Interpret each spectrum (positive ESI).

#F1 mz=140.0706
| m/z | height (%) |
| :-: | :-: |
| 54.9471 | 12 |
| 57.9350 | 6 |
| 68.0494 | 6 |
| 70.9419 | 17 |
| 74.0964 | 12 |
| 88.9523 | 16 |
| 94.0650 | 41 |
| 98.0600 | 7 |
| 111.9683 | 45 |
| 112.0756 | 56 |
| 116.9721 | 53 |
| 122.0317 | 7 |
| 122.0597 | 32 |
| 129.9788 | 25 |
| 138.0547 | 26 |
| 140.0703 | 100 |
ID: Neutral losses: H2O to 122.0597, CO to 112.0756, C2H2O to 98.0600, CH2O2 to 94.0650. Main product ions: 112.0756 C6H10NO+, 94.0650 C6H8N+. Ion formula probably C7H10NO2+. Retention 2.3 min.

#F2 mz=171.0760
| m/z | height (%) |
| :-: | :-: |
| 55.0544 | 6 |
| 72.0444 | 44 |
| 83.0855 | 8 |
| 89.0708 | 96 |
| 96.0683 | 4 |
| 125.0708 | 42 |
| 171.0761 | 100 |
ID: Neutral losses: CH2O2 to 125.0708. Tentatively 1-methyl-5-imidazolelactic acid, Cn1cncc1CC(O)C(=O)O (C7H10N2O3, [M+H]+). Retention 2.3 min.
Chance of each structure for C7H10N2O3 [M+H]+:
  1-methyl-5-imidazolelactic acid, Cn1cncc1CC(O)C(=O)O 0.51
  not listed 0.49

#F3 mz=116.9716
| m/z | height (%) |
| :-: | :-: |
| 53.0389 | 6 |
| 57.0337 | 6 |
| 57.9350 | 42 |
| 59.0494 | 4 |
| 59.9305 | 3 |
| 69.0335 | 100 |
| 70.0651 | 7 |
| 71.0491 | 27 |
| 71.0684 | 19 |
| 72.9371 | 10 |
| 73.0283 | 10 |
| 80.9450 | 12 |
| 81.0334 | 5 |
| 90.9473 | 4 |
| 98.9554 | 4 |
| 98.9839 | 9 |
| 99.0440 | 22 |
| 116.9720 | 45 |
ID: Reads as inorganic or metal-containing ion. A better scan would help confirm this. Retention 2.3 min.

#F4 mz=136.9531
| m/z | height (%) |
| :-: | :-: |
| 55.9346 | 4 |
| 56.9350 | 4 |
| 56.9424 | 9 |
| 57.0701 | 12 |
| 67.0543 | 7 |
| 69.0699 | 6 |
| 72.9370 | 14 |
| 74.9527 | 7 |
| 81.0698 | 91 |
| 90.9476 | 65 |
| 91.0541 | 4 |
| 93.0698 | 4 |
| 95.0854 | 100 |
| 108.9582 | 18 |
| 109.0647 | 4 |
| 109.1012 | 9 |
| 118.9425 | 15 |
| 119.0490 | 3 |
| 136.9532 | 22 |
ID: Neutral losses: H2O to 118.9425, CO to 108.9582, CH2O2 to 90.9476, CH2O2 + H2O to 72.9370. No confident formula. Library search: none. Retention 2.3 min.

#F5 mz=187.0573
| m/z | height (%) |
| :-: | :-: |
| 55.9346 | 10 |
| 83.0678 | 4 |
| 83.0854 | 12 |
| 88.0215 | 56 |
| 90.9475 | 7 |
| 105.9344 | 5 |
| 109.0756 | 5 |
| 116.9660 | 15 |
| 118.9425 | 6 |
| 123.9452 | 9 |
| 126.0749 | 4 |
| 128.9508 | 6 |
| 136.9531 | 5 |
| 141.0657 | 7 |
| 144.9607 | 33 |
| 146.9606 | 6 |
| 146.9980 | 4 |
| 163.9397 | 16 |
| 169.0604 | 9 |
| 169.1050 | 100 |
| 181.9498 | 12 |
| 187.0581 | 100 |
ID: Ion formula probably C6H12NaO5+. This spectrum alone may not be enough to confirm it. Retention 2.3 min.

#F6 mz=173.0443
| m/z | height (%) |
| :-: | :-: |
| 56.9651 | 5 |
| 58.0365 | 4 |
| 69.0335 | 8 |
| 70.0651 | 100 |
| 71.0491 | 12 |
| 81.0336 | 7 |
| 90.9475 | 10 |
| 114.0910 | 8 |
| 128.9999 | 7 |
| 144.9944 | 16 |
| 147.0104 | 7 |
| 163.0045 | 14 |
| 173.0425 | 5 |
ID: By mass alone: 81.0336 C5H5O+, 71.0491 C4H7O+, 69.0335 C4H5O+. No confident formula. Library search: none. Retention 2.3 min.

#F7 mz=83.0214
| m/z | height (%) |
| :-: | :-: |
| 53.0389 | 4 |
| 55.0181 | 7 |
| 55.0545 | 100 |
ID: Ion formula probably CH4N2NaO+. Retention 2.3 min.

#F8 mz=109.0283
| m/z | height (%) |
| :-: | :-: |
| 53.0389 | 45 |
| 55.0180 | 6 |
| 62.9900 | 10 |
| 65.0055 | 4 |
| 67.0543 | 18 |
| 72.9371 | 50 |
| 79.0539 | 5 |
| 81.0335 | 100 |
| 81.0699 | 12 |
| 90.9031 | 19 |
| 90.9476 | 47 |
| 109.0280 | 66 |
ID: Neutral losses: CO to 81.0335. Fragments: 81.0335 C5H5O+, 55.0180 C3H3O+, 53.0389 C4H5+. Ion formula C6H5O2+; adduct and structure open. Retention 2.3 min.

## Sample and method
Species: Homo sapiens
Preparation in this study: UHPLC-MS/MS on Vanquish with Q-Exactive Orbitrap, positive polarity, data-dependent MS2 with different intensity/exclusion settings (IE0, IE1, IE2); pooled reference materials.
Run details: method: LC-MS/MS positive, data-dependent MS2 setting IE2; material: plasma (reference material SRM 1950)
Study: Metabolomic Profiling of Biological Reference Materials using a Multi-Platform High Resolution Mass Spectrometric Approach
